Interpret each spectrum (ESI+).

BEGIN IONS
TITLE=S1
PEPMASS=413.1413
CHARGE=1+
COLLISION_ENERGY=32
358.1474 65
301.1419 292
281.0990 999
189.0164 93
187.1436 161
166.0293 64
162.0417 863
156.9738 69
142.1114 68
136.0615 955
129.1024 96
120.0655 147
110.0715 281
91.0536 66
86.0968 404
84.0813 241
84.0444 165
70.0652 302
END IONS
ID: Likely N6-Threonylcarbamoyladenosine, CC(O)C(NC(=O)Nc1ncnc2c1ncn2C1OC(CO)C(O)C1O)C(=O)O (C15H20N6O8, [M+H]+). Class: Purine nucleosides. (p = 0.71) The spectrum may be mixed. RT = 5.8 min.
Annotated peaks: 70.0652 = C4H8N+; 84.0444 = C4H6NO+; 84.0813 = C5H10N+; 86.0968 = C5H12N+; 91.0536 = C7H7+; 110.0715 = C5H8N3+; 120.0655 = C4H10NO3+; 129.1024 = C6H13N2O+; 162.0417 = C6H4N5O+; 281.0990 = C10H13N6O4+; 301.1419 = C14H17N6O2+
Ranked candidates for C15H20N6O8 [M+H]+: N6-Threonylcarbamoyladenosine, CC(O)C(NC(=O)Nc1ncnc2c1ncn2C1OC(CO)C(O)C1O)C(=O)O (0.71); not listed (0.29)

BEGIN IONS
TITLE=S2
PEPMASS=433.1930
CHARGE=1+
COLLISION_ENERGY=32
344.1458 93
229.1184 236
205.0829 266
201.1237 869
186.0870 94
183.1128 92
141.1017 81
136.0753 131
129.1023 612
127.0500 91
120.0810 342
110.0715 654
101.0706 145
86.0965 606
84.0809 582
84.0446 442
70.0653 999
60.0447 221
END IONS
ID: C17H29N4O9+; most likely C17H28N4O9 as [M+H]+. No structure assigned. Class: Polypeptides. A better scan would help confirm this. (p = 0.93) The spectrum may be mixed. RT = 4.9 min.
Annotated peaks: 60.0447 = C2H6NO+; 70.0653 = C4H8N+; 84.0446 = C4H6NO+; 84.0809 = C5H10N+; 86.0965 = C5H12N+; 101.0706 = C4H9N2O+; 110.0715 = C5H8N3+; 120.0810 = C8H10N+; 127.0500 = C5H7N2O2+; 129.1023 = C6H13N2O+; 136.0753 = C8H10NO+; 141.1017 = C7H13N2O+; 183.1128 = C9H15N2O2+; 186.0870 = C7H12N3O3+; 201.1237 = C9H17N2O3+; 205.0829 = C7H13N2O5+; 229.1184 = C10H17N2O4+; 344.1458 = C14H22N3O7+ loss of C3H7NO2

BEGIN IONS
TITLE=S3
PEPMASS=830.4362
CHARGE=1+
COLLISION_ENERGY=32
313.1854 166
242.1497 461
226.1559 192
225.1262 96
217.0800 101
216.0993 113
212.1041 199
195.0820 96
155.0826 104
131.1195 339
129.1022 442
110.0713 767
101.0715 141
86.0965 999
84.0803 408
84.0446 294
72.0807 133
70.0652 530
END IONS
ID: Tentative composition C34H60N11O13+. A better scan would help confirm this. (p = 0.85). RT = 5.8 min.
Annotated peaks: 70.0652 = C4H8N+; 72.0807 = C4H10N+; 84.0446 = C4H6NO+; 84.0803 = C5H10N+; 86.0965 = C5H12N+; 101.0715 = C4H9N2O+; 110.0713 = C5H8N3+; 129.1022 = C6H13N2O+; 155.0826 = C7H11N2O2+; 216.0993 = C9H10N7+; 226.1559 = C11H20N3O2+; 242.1497 = C11H20N3O3+

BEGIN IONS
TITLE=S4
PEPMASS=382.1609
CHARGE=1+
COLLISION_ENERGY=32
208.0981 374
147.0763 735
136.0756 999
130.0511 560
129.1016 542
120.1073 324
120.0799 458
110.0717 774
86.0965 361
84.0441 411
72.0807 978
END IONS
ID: Tentative composition C17H24N3O7+. (p = 0.74). RT = 5.0 min.
Annotated peaks: 72.0807 = C4H10N+; 84.0441 = C4H6NO+; 86.0965 = C5H12N+; 110.0717 = C5H8N3+; 129.1016 = C6H13N2O+; 136.0756 = C8H10NO+; 147.0763 = C5H11N2O3+
Ranked candidates for C17H23N3O7 [M+H]+: Ala-Tyr-Glu, CC(N)C(=O)NC(Cc1ccc(O)cc1)C(=O)NC(CCC(=O)O)C(=O)O (0.05); Tyr-Ala-Glu, CC(NC(=O)C(N)Cc1ccc(O)cc1)C(=O)NC(CCC(=O)O)C(=O)O (0.04); Glu-Tyr-Ala, CC(NC(=O)C(Cc1ccc(O)cc1)NC(=O)C(N)CCC(=O)O)C(=O)O (0.04); CC(O)C(=O)NC(Cc1ccc(O)cc1)C(=O)NC(CCC(N)=O)C(=O)O (in silico) (0.04); not listed (0.83)

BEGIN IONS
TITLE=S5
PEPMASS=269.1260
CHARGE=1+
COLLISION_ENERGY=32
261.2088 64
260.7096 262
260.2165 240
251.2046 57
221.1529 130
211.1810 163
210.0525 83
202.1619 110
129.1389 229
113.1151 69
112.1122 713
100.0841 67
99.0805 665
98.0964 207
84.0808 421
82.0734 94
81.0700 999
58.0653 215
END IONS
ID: Likely Hypaphorine, C[N+](C)(C)C(Cc1c[nH]c2ccccc12)C(=O)O (C14H18N2O2, [M+Na]+). A better scan would help confirm this. (p = 0.75). RT = 4.9 min.
Annotated peaks: 58.0653 = C3H8N+; 81.0700 = C6H9+; 84.0808 = C5H10N+; 98.0964 = C6H12N+; 99.0805 = C6H11O+; 112.1122 = C7H14N+; 210.0525 = C11H9NNaO2+ loss of C3H9N
Ranked candidates: Hypaphorine, C[N+](C)(C)C(Cc1c[nH]c2ccccc12)C(=O)O as [M+Na]+ (0.75); 3-(1H-indol-3-yl)-2-(propylamino)propanoic acid, CCCNC(Cc1c[nH]c2ccccc12)C(=O)O as [M+Na]+ (0.05); not listed (0.20)

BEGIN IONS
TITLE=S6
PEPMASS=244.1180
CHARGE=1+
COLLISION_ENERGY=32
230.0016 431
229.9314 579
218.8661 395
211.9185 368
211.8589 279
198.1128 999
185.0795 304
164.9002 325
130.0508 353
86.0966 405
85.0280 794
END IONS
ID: Ion formula C11H18NO5+; adduct and structure open. A better scan would help confirm this. RT = 5.1 min

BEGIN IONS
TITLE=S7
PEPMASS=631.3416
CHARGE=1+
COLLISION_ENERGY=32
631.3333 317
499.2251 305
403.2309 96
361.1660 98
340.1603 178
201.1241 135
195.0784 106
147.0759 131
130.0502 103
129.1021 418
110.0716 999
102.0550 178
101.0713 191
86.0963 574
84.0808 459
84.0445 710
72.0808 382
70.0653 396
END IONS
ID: C26H47N8O10+; most likely C26H46N8O10 as [M+H]+. No structure assigned. A better scan would help confirm this. (p = 0.87). RT = 5.7 min.
Annotated peaks: 70.0653 = C4H8N+; 72.0808 = C4H10N+; 84.0445 = C4H6NO+; 84.0808 = C5H10N+; 86.0963 = C5H12N+; 101.0713 = C4H9N2O+; 102.0550 = C4H8NO2+; 110.0716 = C5H8N3+; 129.1021 = C6H13N2O+; 130.0502 = C5H8NO3+; 147.0759 = C5H11N2O3+; 195.0784 = C12H9N3+•; 201.1241 = C9H17N2O3+; 340.1603 = C13H26NO9+; 361.1660 = C20H25O6+; 403.2309 = C16H31N6O6+; 499.2251 = C19H31N8O8+

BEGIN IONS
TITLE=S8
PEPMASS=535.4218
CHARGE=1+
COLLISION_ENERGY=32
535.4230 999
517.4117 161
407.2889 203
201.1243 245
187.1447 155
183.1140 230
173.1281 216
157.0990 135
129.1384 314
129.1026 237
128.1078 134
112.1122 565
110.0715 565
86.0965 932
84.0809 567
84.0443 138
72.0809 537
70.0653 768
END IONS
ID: Tentative composition C30H55N4O4+. A better scan would help confirm this. (p = 0.79) The spectrum may be mixed. RT = 4.8 min.
Annotated peaks: 70.0653 = C4H8N+; 72.0809 = C4H10N+; 84.0443 = C4H6NO+; 84.0809 = C5H10N+; 86.0965 = C5H12N+; 110.0715 = C5H8N3+; 112.1122 = C7H14N+; 128.1078 = C7H14NO+; 129.1026 = C6H13N2O+; 129.1384 = C7H17N2+; 173.1281 = C8H17N2O2+; 183.1140 = C9H15N2O2+; 187.1447 = C9H19N2O2+; 201.1243 = C9H17N2O3+; 517.4117 = C30H53N4O3+ loss of H2O; 535.4230 = C30H55N4O4+ precursor

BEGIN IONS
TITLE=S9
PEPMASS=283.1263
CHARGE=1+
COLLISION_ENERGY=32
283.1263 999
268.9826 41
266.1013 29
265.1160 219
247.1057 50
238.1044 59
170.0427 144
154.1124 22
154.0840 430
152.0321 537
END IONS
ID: Tentatively gamma-Glutamylleucine, CC(C)CC(NC(=O)CCC(N)C(=O)O)C(=O)O or a related isomer (C11H20N2O5, [M+Na]+). Class: Carboxylic acids and derivatives. (p = 0.54). RT = 5.0 min.
Annotated peaks: 152.0321 = C5H7NNaO3+; 154.0840 = C6H13NNaO2+; 170.0427 = C5H9NNaO4+; 238.1044 = C10H17NNaO4+ loss of CH3NO; 265.1160 = C11H18N2NaO4+ loss of H2O; 283.1263 = C11H20N2NaO5+ precursor
Ranked candidates for C11H20N2O5 [M+Na]+: gamma-Glutamylleucine, CC(C)CC(NC(=O)CCC(N)C(=O)O)C(=O)O (0.15); gamma-Glu-Ile, CCC(C)C(NC(=O)CCC(N)C(=O)O)C(=O)O (0.05); not listed (0.80)

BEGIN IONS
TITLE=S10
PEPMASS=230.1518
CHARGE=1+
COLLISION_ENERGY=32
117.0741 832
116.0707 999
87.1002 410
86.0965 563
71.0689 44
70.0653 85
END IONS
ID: By mass alone: 116.0707 C5H10NO2+, 86.0965 C5H12N+, 70.0653 C4H8N+. The spectrum may be mixed. RT = 4.9 min

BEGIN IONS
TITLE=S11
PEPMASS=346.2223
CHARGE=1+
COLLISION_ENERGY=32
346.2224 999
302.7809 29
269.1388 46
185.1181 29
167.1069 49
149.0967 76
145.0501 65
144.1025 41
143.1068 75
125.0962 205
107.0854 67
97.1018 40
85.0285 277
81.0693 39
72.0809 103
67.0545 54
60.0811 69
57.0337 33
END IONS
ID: Tentatively the lipid CAR 10:1;O2 (C17H31NO6, [M+H]+). (p = 0.50) The spectrum may be mixed. RT = 5.7 min.
Annotated peaks: 57.0337 = C3H5O+; 60.0811 = C3H10N+; 67.0545 = C5H7+; 72.0809 = C4H10N+; 81.0693 = C6H9+; 85.0285 = C4H5O2+; 97.1018 = C7H13+; 107.0854 = C8H11+; 125.0962 = C8H13O+; 143.1068 = C8H15O2+; 144.1025 = C7H14NO2+; 145.0501 = C6H9O4+; 149.0967 = C10H13O+; 167.1069 = C10H15O2+; 185.1181 = C10H17O3+; 269.1388 = C14H21O5+ loss of C3H11NO; 346.2224 = C17H32NO6+ precursor

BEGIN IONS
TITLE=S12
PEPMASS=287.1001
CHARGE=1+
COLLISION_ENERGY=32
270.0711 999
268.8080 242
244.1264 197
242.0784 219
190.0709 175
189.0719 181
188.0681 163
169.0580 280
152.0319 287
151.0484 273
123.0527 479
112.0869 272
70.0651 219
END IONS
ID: Mass differences fit CH3NO to 242.0784. By mass alone: 112.0869 C5H10N3+, 70.0651 C4H8N+. RT = 5.7 min

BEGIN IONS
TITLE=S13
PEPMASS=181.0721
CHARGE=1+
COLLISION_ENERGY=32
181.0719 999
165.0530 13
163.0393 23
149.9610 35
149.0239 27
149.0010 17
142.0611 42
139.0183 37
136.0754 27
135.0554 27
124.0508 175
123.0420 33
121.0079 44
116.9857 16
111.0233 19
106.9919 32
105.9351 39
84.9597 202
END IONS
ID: Ion formula C7H9N4O2+; adduct and structure open. The spectrum may be mixed. RT = 5.0 min

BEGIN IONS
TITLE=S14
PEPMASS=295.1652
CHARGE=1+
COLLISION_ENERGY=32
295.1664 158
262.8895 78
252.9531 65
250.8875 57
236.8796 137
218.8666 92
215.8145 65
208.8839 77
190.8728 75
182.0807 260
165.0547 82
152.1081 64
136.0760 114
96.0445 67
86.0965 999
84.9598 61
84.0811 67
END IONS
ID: Likely H-Tyr-Leu-OH, CC(C)CC(NC(=O)C(N)Cc1ccc(O)cc1)C(=O)O or a close isomer (C15H22N2O4, [M+H]+). Class: Carboxylic acids and derivatives. A better scan would help confirm this. (p = 0.89). RT = 4.9 min.
Annotated peaks: 84.0811 = C5H10N+; 86.0965 = C5H12N+; 96.0445 = C5H6NO+; 136.0760 = C8H10NO+; 152.1081 = C9H14NO+; 165.0547 = C9H9O3+; 182.0807 = C9H12NO3+; 295.1664 = C15H23N2O4+ precursor
Ranked candidates for C15H22N2O4 [M+H]+: H-Tyr-Leu-OH, CC(C)CC(NC(=O)C(N)Cc1ccc(O)cc1)C(=O)O (0.36); H-Tyr-Ile-OH, CCC(C)C(NC(=O)C(N)Cc1ccc(O)cc1)C(=O)O (0.08); not listed (0.56)

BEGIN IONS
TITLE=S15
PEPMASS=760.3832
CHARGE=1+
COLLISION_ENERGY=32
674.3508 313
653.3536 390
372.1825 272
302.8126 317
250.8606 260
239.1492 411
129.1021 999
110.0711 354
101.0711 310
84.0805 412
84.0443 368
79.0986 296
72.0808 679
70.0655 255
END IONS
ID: C31H54N9O13+; most likely C31H53N9O13 as [M+H]+. No structure assigned. Class: Carboxylic acids and derivatives. A better scan would help confirm this. (p = 0.88). RT = 4.9 min.
Annotated peaks: 70.0655 = C4H8N+; 72.0808 = C4H10N+; 84.0443 = C4H6NO+; 84.0805 = C5H10N+; 101.0711 = C4H9N2O+; 110.0711 = C5H8N3+; 129.1021 = C6H13N2O+; 239.1492 = C10H23O6+; 372.1825 = C22H22N5O+; 674.3508 = C29H50N6O12+•

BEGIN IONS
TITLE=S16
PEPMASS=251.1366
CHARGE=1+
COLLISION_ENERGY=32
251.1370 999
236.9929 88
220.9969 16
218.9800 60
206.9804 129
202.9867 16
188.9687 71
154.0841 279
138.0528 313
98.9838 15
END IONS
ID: C11H20N2NaO3+; most likely C11H20N2O3 as [M+Na]+. No structure assigned. Class: Carboxylic acids and derivatives. A better scan would help confirm this. (p = 0.91). RT = 5.1 min.
Annotated peaks: 138.0528 = C5H9NNaO2+; 154.0841 = C6H13NNaO2+ loss of C5H7NO; 251.1370 = C11H20N2NaO3+ precursor

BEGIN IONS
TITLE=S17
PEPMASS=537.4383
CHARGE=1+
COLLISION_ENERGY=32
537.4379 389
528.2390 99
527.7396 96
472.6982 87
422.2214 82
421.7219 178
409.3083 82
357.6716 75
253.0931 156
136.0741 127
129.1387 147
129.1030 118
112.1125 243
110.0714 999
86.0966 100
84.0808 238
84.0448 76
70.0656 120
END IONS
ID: By mass alone: 129.1387 C7H17N2+, 112.1125 C7H14N+, 110.0714 C5H8N3+, 86.0966 C5H12N+, 84.0808 C5H10N+, 84.0448 C4H6NO+, 70.0656 C4H8N+. The spectrum may be mixed. RT = 5.0 min

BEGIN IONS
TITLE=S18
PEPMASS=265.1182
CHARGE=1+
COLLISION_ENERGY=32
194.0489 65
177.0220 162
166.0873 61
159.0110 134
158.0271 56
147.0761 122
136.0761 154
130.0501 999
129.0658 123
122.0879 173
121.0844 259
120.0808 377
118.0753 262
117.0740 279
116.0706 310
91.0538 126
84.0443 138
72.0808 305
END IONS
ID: Tentatively Phenylacetylglutamine, NC(=O)CCC(NC(=O)Cc1ccccc1)C(=O)O or a related isomer (C13H16N2O4, [M+H]+). Class: Carboxylic acids and derivatives. (p = 0.52). RT = 5.7 min.
Annotated peaks: 72.0808 = C4H10N+; 84.0443 = C4H6NO+; 91.0538 = C7H7+; 116.0706 = C5H10NO2+; 120.0808 = C8H10N+; 129.0658 = C5H9N2O2+; 130.0501 = C5H8NO3+; 136.0761 = C8H10NO+; 147.0761 = C5H11N2O3+; 166.0873 = C9H12NO2+ loss of C4H5NO2
Ranked candidates for C13H16N2O4 [M+H]+: Phenylacetylglutamine, NC(=O)CCC(NC(=O)Cc1ccccc1)C(=O)O (0.47); not listed (0.53)

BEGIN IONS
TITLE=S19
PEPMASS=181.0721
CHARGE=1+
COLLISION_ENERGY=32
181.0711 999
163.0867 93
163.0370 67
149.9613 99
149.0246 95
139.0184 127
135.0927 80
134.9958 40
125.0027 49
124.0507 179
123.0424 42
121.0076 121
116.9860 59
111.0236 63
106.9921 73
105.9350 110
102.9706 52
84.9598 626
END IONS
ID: C7H9N4O2+; most likely C7H8N4O2 as [M+H]+. No structure assigned. The spectrum may be mixed. RT = 5.1 min

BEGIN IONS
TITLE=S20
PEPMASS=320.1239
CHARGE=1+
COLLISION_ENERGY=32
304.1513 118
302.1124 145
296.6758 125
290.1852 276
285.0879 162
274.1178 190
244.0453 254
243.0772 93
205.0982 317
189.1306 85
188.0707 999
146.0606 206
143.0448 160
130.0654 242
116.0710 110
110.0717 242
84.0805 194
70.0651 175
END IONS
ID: Tentatively aspartyltryptophan, NC(CC(=O)O)C(=O)NC(Cc1c[nH]c2ccccc12)C(=O)O or a related isomer (C15H17N3O5, [M+H]+). Class: Carboxylic acids and derivatives. (p = 0.52) The spectrum may be mixed. RT = 5.5 min.
Annotated peaks: 70.0651 = C4H8N+; 84.0805 = C5H10N+; 110.0717 = C5H8N3+; 116.0710 = C5H10NO2+; 130.0654 = C9H8N+; 143.0448 = C5H7N2O3+; 146.0606 = C9H8NO+; 188.0707 = C11H10NO2+; 205.0982 = C11H13N2O2+; 243.0772 = C13H11N2O3+ loss of C2H7NO2; 285.0879 = C15H13N2O4+ loss of H2O + NH3
Ranked candidates for C15H17N3O5 [M+H]+: aspartyltryptophan, NC(CC(=O)O)C(=O)NC(Cc1c[nH]c2ccccc12)C(=O)O (0.41); not listed (0.59)

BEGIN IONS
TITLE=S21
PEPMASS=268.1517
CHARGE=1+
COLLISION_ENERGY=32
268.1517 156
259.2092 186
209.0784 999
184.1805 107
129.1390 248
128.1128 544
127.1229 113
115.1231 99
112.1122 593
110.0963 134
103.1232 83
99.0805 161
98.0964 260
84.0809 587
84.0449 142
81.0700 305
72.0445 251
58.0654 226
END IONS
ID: C12H23NNaO4+; most likely C12H23NO4 as [M+Na]+. No structure assigned. A better scan would help confirm this. (p = 0.90) The spectrum may be mixed. RT = 5.0 min.
Annotated peaks: 58.0654 = C3H8N+; 72.0445 = C3H6NO+; 81.0700 = C6H9+; 84.0449 = C4H6NO+; 84.0809 = C5H10N+; 98.0964 = C6H12N+; 99.0805 = C6H11O+; 110.0963 = C7H12N+; 112.1122 = C7H14N+; 209.0784 = C9H14NaO4+ loss of C3H9N; 268.1517 = C12H23NNaO4+ precursor

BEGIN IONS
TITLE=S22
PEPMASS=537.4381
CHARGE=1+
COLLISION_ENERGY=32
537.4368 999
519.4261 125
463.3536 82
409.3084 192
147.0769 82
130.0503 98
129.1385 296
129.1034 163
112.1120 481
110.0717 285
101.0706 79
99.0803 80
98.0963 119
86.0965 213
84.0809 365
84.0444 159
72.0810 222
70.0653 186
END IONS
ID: Ranked ion formulas (unconfirmed): C30H57N4O4+, score 0.15. By mass alone: 147.0769 C5H11N2O3+, 130.0503 C5H8NO3+, 129.1385 C7H17N2+, 112.1120 C7H14N+, 110.0717 C5H8N3+, 101.0706 C4H9N2O+, 99.0803 C6H11O+, 98.0963 C6H12N+, 86.0965 C5H12N+, 84.0809 C5H10N+, 84.0444 C4H6NO+, 72.0810 C4H10N+, 70.0653 C4H8N+. RT = 5.0 min

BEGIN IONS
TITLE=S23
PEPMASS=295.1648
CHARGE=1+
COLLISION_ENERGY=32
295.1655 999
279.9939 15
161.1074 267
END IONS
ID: Tentative composition C15H23N2O4+. (p = 0.54). RT = 5.4 min.
Annotated peaks: 161.1074 = C10H13N2+; 295.1655 = C15H23N2O4+ precursor

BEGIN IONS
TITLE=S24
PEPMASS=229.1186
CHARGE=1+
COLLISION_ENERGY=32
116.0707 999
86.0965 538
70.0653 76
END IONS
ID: Tentative composition C10H17N2O4+. Class: Carboxylic acids and derivatives. (p = 0.59) The spectrum may be mixed. RT = 4.9 min.
Annotated peaks: 70.0653 = C4H8N+; 86.0965 = C5H12N+; 116.0707 = C5H10NO2+

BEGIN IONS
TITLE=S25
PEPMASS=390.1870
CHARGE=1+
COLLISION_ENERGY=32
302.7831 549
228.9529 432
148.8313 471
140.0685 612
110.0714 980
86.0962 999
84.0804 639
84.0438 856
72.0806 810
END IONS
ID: Tentatively Glu-Glu-Leu, CC(C)CC(NC(=O)C(CCC(=O)O)NC(=O)C(N)CCC(=O)O)C(=O)O or a related isomer (C16H27N3O8, [M+H]+). Class: Polypeptides. A better scan would help confirm this. (p = 0.51). RT = 5.0 min.
Annotated peaks: 72.0806 = C4H10N+; 84.0438 = C4H6NO+; 84.0804 = C5H10N+; 86.0962 = C5H12N+; 110.0714 = C5H8N3+
Ranked candidates for C16H27N3O8 [M+H]+: Glu-Glu-Leu, CC(C)CC(NC(=O)C(CCC(=O)O)NC(=O)C(N)CCC(=O)O)C(=O)O (0.31); Glu-Glu-Ile, CCC(C)C(NC(=O)C(CCC(=O)O)NC(=O)C(N)CCC(=O)O)C(=O)O (0.09); not listed (0.60)

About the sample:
Acquired on: Thermo Q Exactive HF-X Orbitrap
Run type: pooled QC
Sample: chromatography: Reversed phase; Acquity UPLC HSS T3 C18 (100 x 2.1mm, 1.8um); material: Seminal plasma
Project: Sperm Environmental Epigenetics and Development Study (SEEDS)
